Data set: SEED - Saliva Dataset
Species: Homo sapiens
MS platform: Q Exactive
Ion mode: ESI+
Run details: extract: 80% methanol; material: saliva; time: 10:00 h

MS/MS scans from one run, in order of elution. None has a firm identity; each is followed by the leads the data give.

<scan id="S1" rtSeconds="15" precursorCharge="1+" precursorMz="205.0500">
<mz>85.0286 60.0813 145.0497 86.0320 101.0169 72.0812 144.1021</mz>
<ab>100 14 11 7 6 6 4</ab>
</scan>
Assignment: Low-mass fragments fit 85.0286 C4H5O2+, 72.0812 C4H10N+, 60.0813 C3H10N+. No formula scored well. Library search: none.

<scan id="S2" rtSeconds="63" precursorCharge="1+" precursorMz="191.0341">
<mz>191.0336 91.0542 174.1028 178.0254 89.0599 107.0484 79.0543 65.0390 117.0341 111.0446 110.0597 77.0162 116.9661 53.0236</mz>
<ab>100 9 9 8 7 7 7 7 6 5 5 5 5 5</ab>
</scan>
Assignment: Ion formula C10H7O4+; adduct and structure open.

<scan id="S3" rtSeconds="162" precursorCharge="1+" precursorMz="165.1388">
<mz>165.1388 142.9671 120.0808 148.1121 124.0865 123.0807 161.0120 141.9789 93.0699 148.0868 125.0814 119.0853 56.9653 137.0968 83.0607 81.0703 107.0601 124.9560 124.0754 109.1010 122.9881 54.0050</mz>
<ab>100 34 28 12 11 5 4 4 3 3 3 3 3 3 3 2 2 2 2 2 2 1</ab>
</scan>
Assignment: Likely formula C10H16N2 ([M+H]+, ion C10H17N2+).

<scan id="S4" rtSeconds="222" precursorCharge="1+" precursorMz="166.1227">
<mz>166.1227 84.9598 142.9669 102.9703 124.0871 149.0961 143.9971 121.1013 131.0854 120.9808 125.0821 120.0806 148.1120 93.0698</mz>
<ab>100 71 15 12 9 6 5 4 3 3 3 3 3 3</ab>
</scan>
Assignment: Tentative composition C10H16NO+.

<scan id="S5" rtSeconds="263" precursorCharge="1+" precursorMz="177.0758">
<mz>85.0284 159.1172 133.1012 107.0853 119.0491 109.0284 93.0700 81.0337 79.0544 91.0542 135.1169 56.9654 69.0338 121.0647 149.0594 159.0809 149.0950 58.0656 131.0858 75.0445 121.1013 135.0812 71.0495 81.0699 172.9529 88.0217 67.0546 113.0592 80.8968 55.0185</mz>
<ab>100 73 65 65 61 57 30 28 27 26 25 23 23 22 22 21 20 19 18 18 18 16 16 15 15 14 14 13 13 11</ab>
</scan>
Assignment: Likely formula C7H12O5 ([M+H]+, ion C7H13O5+).

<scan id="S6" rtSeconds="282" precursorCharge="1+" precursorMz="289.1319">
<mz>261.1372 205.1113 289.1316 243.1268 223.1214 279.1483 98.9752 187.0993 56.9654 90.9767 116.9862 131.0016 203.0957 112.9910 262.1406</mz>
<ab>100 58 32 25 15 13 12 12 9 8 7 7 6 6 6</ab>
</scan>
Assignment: Reads as calcium adduct ion (CaC12H25O5+). Confidence 0.70.

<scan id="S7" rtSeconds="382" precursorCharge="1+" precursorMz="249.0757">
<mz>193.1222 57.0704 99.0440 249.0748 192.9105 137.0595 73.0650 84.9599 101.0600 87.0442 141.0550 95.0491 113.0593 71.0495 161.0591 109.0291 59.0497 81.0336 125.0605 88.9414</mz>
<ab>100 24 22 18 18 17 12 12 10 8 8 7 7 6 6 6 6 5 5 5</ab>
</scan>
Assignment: Low-mass fragments fit 141.0550 C7H9O3+, 113.0593 C6H9O2+, 101.0600 C5H9O2+, 99.0440 C5H7O2+, 95.0491 C6H7O+, 87.0442 C4H7O2+, 81.0336 C5H5O+, 71.0495 C4H7O+, 59.0497 C3H7O+, 57.0704 C4H9+. No formula scored well. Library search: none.

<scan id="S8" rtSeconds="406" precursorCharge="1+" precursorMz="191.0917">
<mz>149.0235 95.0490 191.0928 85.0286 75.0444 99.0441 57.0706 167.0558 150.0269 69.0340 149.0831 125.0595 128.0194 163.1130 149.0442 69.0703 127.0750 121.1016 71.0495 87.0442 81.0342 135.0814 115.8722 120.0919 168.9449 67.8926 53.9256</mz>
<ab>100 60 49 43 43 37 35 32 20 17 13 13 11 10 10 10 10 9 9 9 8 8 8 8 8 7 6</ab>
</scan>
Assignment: Ion formula C8H15O5+; adduct and structure open. A better scan would help confirm this. Confidence 0.98.
Annotated peaks: m/z 57.0706 C4H9+; m/z 69.0340 C4H5O+; m/z 69.0703 C5H9+; m/z 71.0495 C4H7O+; m/z 75.0444 C3H7O2+; m/z 81.0342 C5H5O+; m/z 85.0286 C4H5O2+; m/z 87.0442 C4H7O2+; m/z 95.0490 C6H7O+; m/z 99.0441 C5H7O2+; m/z 125.0595 C7H9O2+; m/z 127.0750 C7H11O2+; m/z 149.0442 C5H9O5+; m/z 191.0928 precursor
Chance of each structure: 2,3-dimethoxy-6,8-dioxabicyclo[3.2.1]octan-4-ol, COC1C2COC(O2)C(O)C1OC as [M+H]+: 0.09; COCC1OC(O)C(OC)C(O)C1O as [M+H-H2O]+: 0.09; something else: 0.82
